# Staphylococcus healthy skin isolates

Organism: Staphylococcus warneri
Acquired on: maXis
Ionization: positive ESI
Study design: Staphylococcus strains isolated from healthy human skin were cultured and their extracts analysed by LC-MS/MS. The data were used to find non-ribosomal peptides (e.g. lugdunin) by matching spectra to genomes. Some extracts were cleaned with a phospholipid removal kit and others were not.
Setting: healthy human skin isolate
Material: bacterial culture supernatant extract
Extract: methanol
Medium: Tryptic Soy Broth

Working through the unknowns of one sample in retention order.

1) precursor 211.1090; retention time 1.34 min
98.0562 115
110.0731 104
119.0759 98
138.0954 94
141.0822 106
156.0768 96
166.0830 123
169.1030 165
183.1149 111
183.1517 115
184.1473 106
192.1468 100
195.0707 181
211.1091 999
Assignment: Tentative composition C10H15N2O3+. A better scan would help confirm this.

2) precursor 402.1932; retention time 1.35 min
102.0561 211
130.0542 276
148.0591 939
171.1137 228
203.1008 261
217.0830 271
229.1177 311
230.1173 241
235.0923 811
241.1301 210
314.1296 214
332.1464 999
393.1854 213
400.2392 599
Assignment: By mass alone: 102.0561 C4H8NO2+.

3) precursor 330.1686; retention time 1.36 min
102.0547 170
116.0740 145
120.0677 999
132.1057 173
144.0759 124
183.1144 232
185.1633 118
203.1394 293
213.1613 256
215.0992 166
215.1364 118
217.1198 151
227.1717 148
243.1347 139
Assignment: Tentative composition C14H24N3O6+. A better scan would help confirm this.
Peak formulas, by exact mass: 243.1347 C11H19N2O4+ | 217.1198 C9H17N2O4+ | 215.1364 C10H19N2O3+ | 213.1613 C11H21N2O2+ | 203.1394 C9H19N2O3+ | 185.1633 C10H21N2O+ | 183.1144 C9H15N2O2+ | 144.0759 C5H10N3O2+ | 102.0547 C4H8NO2+

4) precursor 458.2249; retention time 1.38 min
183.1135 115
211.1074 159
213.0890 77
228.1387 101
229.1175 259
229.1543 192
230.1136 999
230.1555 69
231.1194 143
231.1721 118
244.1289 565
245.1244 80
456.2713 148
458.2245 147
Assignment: Likely formula C19H31N5O8 ([M+H]+, ion C19H32N5O8+).
Peak formulas, by exact mass: 458.2245 precursor | 245.1244 C9H17N4O4+ | 244.1289 C10H18N3O4+ | 230.1136 C9H16N3O4+ | 229.1543 C11H21N2O3+ | 229.1175 C10H17N2O4+ | 228.1387 C15H18NO+ | 211.1074 C10H15N2O3+ | 183.1135 C9H15N2O2+
Ranked candidates for C19H31N5O8 [M+H]+: CC(C)C(NC(=O)C(N)CCC(=O)O)C(=O)N1CCCC1C(=O)NC(CC(N)=O)C(=O)O (in silico) (0.16) | none of these (0.84)

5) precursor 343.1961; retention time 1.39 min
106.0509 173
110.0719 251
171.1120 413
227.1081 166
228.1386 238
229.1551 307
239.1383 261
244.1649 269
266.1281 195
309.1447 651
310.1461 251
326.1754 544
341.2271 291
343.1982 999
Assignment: Tentative composition C15H27N4O5+. A better scan would help confirm this.
Peak formulas, by exact mass: 343.1982 precursor | 244.1649 C11H22N3O3+ | 239.1383 C12H19N2O3+ | 229.1551 C11H21N2O3+ | 171.1120 C8H15N2O2+ | 110.0719 C5H8N3+ | 106.0509 C3H8NO3+

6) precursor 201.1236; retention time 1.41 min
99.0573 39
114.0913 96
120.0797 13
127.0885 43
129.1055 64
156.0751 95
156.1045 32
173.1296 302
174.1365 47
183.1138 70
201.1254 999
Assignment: Tentative composition C9H17N2O3+.
Peak formulas, by exact mass: 201.1254 precursor | 183.1138 C9H15N2O2+ | 173.1296 C8H17N2O2+ | 120.0797 C8H10N+ | 114.0913 C6H12NO+
Ranked candidates for C9H16N2O3 [M+H]+: CC(C)CC1N=C(O)C(CO)N=C1O (0.28) | none of these (0.72)

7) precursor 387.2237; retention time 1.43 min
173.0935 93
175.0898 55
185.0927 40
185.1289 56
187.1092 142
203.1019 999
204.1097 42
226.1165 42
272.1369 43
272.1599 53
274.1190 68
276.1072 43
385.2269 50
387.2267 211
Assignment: Likely formula C17H30N4O6 ([M+H]+, ion C17H31N4O6+). A better scan would help confirm this.
Peak formulas, by exact mass: 387.2267 precursor | 274.1190 C14H16N3O3+ | 272.1599 C12H22N3O4+ | 272.1369 C15H18N3O2+ | 226.1165 C10H16N3O3+ | 203.1019 C8H15N2O4+ | 187.1092 C8H15N2O3+ | 185.1289 C9H17N2O2+ | 185.0927 C8H13N2O3+ | 173.0935 C7H13N2O3+

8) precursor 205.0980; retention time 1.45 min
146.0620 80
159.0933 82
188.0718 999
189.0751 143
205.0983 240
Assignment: [M+H]+ of C11H12N2O2, probably Tryptophan, NC(Cc1c[nH]c2ccccc12)C(=O)O. Class: Indoles and derivatives.
Peak formulas, by exact mass: 205.0983 precursor | 188.0718 C11H10NO2+ | 159.0933 C10H11N2+ tryptophan immonium
Ranked candidates for C11H12N2O2 [M+H]+: Tryptophan, NC(Cc1c[nH]c2ccccc12)C(=O)O (0.83) | none of these (0.17)

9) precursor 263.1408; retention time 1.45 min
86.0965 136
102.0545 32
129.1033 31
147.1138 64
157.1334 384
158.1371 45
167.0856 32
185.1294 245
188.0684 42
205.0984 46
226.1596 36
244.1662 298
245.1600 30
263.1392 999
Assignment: By mass alone: 102.0545 C4H8NO2+, 86.0965 C5H12N+.

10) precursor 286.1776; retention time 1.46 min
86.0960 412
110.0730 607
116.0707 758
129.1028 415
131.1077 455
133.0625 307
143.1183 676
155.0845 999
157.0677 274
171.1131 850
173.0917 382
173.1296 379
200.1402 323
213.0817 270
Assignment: By mass alone: 116.0707 C5H10NO2+, 86.0960 C5H12N+.

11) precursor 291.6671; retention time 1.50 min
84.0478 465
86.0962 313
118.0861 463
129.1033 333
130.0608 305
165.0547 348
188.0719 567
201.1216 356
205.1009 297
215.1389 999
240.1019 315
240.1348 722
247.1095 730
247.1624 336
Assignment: By mass alone: 86.0962 C5H12N+.

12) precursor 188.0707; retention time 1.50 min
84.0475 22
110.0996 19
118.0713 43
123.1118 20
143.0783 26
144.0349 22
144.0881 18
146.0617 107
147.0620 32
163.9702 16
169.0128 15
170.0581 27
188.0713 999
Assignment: The ion is C11H10NO2+.

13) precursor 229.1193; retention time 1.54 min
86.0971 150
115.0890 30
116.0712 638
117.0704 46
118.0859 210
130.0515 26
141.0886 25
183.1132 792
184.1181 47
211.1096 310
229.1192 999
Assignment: [M+H]+ of C10H16N2O4; a weak lead is Pyroglutamylvaline, CC(C)C(NC(=O)C1CCC(=O)N1)C(=O)O or something close to it. Class: Carboxylic acids and derivatives.
Peak formulas, by exact mass: 229.1192 precursor | 211.1096 C10H15N2O3+ | 183.1132 C9H15N2O2+ | 118.0859 C5H12NO2+ | 117.0704 C9H9+ | 116.0712 C5H10NO2+ | 86.0971 C5H12N+
Ranked candidates for C10H16N2O4 [M+H]+: Pyroglutamylvaline, CC(C)C(NC(=O)C1CCC(=O)N1)C(=O)O (0.31) | 3-(3,6-dioxo-5-propan-2-ylpiperazin-2-yl)propanoic acid, CC(C)C1NC(=O)C(CCC(=O)O)NC1=O (0.11) | none of these (0.58)

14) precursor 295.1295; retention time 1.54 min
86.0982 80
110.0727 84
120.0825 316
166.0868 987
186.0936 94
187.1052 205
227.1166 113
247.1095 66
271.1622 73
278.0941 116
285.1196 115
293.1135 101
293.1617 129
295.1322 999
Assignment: [M+H]+ of C14H18N2O5; best candidate, uncertain: Glutamylphenylalanine, NC(CCC(=O)NC(Cc1ccccc1)C(=O)O)C(=O)O. Class: Carboxylic acids and derivatives.
Peak formulas, by exact mass: 247.1095 C13H15N2O3+ | 187.1052 C8H15N2O3+ | 166.0868 C9H12NO2+ | 120.0825 C8H10N+ | 86.0982 C5H12N+
Ranked candidates for C14H18N2O5 [M+H]+: Glutamylphenylalanine, NC(CCC(=O)NC(Cc1ccccc1)C(=O)O)C(=O)O (0.58) | CC(=O)NC(CO)C(=O)NC(Cc1ccccc1)C(=O)O (0.06) | COC(=O)NCCC(=O)NC(Cc1ccccc1)C(=O)O (0.05) | COC(=O)CCNC(=O)NC(Cc1ccccc1)C(=O)O (0.04) | none of these (0.27)

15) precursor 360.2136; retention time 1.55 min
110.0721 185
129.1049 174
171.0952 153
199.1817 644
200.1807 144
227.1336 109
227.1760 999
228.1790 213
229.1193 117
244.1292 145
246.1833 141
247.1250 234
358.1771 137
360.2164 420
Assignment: Likely formula C16H29N3O6 ([M+H]+, ion C16H30N3O6+). A better scan would help confirm this.
Peak formulas, by exact mass: 360.2164 precursor | 246.1833 C11H24N3O3+ | 244.1292 C10H18N3O4+ | 227.1760 C12H23N2O2+ | 199.1817 C11H23N2O+ | 110.0721 C5H8N3+
Ranked candidates for C16H29N3O6 [M+H]+: Leu-Leu-Asp, CC(C)CC(N)C(=O)NC(CC(C)C)C(=O)NC(CC(=O)O)C(=O)O (0.10) | Ile-Ile-Asp, CCC(C)C(N)C(=O)NC(C(=O)NC(CC(=O)O)C(=O)O)C(C)CC (0.09) | Leu-Ile-Asp, CCC(C)C(NC(=O)C(N)CC(C)C)C(=O)NC(CC(=O)O)C(=O)O (0.09) | Ile-Leu-Asp, CCC(C)C(N)C(=O)NC(CC(C)C)C(=O)NC(CC(=O)O)C(=O)O (0.09) | none of these (0.63)
